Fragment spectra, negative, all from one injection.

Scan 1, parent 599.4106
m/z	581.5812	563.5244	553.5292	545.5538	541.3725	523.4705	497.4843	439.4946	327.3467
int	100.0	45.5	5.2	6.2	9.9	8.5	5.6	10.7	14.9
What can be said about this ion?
Tentative composition C40H55O4-. This scan alone may not settle the call. Much of the strong signal is not assigned to this ion. tR 100.0 min. CE 35.

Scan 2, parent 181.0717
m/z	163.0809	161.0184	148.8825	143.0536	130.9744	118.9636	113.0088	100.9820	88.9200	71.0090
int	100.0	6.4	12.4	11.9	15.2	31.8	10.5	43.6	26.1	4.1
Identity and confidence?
Tentative composition C6H13O6-. Much of the strong signal is not assigned to this ion. tR 97.5 min. CE 35.

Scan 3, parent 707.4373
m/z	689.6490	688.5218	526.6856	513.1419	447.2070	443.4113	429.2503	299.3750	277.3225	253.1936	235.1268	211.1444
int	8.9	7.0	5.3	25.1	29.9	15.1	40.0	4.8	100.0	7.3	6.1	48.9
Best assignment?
Tentative composition C39H63O11-. This ion alone may not settle the call. Much of the strong signal is not assigned to this ion. tR 100.4 min. CE 35.

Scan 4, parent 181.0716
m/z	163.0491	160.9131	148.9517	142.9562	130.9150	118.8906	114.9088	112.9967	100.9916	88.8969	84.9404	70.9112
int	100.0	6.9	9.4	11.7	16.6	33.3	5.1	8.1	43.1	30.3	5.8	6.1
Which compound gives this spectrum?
Tentative composition C6H13O6-. Much of the strong signal is not assigned to this ion. tR 98.1 min. CE 35.

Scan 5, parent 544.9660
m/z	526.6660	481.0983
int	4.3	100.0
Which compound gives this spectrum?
Likely inorganic or metal-containing ion. This scan alone may not settle the call. Estimated probability 0.78. tR 100.0 min. CE 35.

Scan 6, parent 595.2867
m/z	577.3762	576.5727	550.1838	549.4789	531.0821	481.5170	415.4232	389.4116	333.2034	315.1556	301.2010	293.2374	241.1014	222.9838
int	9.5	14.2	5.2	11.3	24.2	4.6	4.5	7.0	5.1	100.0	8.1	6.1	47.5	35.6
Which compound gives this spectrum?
Tentative formulas, best first: C29H43N2O11- 0.31. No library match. tR 97.9 min. CE 35.

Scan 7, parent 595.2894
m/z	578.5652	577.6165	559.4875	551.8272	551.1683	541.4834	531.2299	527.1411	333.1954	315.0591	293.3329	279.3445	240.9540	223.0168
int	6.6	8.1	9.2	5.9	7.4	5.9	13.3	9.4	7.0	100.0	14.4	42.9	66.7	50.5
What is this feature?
Tentative formulas, best first: C27H48O12P- 0.35. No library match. tR 98.5 min. CE 35.

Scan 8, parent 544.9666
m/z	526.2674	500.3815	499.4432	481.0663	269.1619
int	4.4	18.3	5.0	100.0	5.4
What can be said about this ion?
Likely inorganic or metal-containing ion. This scan alone may not settle the call. Estimated probability 0.78. tR 101.0 min. CE 35.

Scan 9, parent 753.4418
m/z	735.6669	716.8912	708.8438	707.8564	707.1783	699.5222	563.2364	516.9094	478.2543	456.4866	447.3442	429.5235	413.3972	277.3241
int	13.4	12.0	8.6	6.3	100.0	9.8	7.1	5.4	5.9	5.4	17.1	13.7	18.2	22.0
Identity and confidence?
Tentative composition C40H65O13-. This scan alone may not settle the call. Much of the strong signal is not assigned to this ion. tR 100.3 min. CE 35.

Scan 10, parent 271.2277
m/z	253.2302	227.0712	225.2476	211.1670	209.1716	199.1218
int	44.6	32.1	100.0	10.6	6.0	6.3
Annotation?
Tentative composition C16H31O3-. Much of the strong signal is not assigned to this ion. tR 97.3 min. CE 35.

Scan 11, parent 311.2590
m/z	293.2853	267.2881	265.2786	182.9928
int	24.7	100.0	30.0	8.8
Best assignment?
Composition C19H35O3-; not identified further. This scan alone may not settle the call. Much of the strong signal is not assigned to this ion. tR 101.5 min. CE 35.

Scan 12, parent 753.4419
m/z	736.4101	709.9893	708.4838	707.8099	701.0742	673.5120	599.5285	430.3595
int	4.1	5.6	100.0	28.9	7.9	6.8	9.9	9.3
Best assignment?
Tentative composition C40H65O13-. This scan alone may not settle the call. Much of the strong signal is not assigned to this ion. tR 100.5 min. CE 35.

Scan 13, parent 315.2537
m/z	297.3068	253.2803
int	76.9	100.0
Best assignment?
Tentative composition C18H35O4-. Much of the strong signal is not assigned to this ion. tR 101.3 min. CE 35.

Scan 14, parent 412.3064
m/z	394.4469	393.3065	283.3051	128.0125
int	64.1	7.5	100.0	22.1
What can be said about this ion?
Tentative composition C23H42NO5-. This scan alone may not settle the call. Much of the strong signal is not assigned to this ion. tR 101.1 min. CE 35.

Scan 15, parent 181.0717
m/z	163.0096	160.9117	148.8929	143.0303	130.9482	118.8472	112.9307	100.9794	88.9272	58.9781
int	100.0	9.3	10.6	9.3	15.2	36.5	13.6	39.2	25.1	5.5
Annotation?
Tentative composition C6H13O6-. Much of the strong signal is not assigned to this ion. tR 97.0 min. CE 35.

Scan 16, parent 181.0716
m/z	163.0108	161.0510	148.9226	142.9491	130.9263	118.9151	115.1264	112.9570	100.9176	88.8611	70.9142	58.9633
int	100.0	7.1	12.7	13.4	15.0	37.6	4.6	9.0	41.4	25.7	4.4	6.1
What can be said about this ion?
Tentative composition C6H13O6-. Much of the strong signal is not assigned to this ion. tR 97.6 min. CE 35.

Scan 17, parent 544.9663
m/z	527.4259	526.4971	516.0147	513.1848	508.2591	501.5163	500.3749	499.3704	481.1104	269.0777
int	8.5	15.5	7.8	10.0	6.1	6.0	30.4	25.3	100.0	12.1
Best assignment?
Likely inorganic or metal-containing ion. This scan alone may not settle the call. Estimated probability 0.78. tR 101.4 min. CE 35.

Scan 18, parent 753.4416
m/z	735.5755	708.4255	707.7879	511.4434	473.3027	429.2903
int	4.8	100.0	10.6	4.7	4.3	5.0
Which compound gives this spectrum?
Tentative composition C40H65O13-. This scan alone may not settle the call. Much of the strong signal is not assigned to this ion. tR 100.4 min. CE 35.

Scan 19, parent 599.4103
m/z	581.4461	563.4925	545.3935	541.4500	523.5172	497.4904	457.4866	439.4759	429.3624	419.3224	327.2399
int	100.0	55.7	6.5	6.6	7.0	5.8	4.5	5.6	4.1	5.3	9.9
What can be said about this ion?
Tentative composition C40H55O4-. This scan alone may not settle the call. Much of the strong signal is not assigned to this ion. tR 100.1 min. CE 35.

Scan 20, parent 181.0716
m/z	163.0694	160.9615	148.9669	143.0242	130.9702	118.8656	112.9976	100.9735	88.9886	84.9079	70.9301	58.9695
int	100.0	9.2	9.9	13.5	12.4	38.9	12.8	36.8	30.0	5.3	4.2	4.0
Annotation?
Tentative composition C6H13O6-. Much of the strong signal is not assigned to this ion. tR 97.9 min. CE 35.

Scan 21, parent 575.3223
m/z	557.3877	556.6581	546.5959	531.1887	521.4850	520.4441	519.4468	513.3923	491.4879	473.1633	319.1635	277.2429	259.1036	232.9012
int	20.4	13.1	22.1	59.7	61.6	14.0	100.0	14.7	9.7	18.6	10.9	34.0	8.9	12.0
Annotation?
Tentative composition C32H47O9-. Much of the strong signal is not assigned to this ion. tR 99.3 min. CE 35.

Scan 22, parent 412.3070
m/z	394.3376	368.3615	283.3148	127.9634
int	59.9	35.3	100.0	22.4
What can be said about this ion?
Tentative composition C23H42NO5-. This scan alone may not settle the call. Much of the strong signal is not assigned to this ion. tR 101.0 min. CE 35.

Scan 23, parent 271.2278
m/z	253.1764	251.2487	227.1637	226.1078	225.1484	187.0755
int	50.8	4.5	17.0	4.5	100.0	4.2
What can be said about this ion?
Tentative composition C16H31O3-. Much of the strong signal is not assigned to this ion. tR 97.4 min. CE 35.

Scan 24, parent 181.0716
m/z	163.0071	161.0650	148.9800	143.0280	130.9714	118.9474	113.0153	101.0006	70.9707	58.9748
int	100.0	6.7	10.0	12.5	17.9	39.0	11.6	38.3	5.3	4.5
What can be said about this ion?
Tentative composition C6H13O6-. This scan alone may not settle the call. Much of the strong signal is not assigned to this ion. tR 96.9 min. CE 35.

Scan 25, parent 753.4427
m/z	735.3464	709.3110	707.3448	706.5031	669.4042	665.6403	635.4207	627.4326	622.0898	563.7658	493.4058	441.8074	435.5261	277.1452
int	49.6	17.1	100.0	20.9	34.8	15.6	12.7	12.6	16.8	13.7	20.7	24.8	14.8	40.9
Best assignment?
Tentative composition C40H65O13-. Much of the strong signal is not assigned to this ion. tR 100.2 min. CE 35.

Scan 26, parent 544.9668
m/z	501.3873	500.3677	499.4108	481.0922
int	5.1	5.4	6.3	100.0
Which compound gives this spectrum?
Likely inorganic or metal-containing ion. This scan alone may not settle the call. Estimated probability 0.78. tR 101.1 min. CE 35.

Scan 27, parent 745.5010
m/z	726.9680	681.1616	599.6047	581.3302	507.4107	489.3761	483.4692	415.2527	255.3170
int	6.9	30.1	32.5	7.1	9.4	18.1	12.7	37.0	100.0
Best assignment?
Tentative composition C40H74O10P-. Much of the strong signal is not assigned to this ion. tR 97.4 min. CE 35.

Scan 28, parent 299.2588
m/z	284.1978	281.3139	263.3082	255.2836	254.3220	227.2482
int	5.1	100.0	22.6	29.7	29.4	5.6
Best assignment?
Tentative composition C18H35O3-. Much of the strong signal is not assigned to this ion. tR 101.2 min. CE 35.

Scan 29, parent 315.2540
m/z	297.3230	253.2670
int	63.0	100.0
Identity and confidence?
Tentative composition C18H35O4-. This ion alone may not settle the call. Much of the strong signal is not assigned to this ion. tR 101.4 min. CE 35.

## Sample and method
Listed for the study as a whole: Petroselinum crispum, blank sample
Mass spectrometer: LTQ-FT (Thermo Fisher Scientific)
This injection: organism: Petroselinum crispum; tissue: shoot; cultivar: Paramount; treatment: cultivation shelf grown
Title: LC-MS analysis of parsley
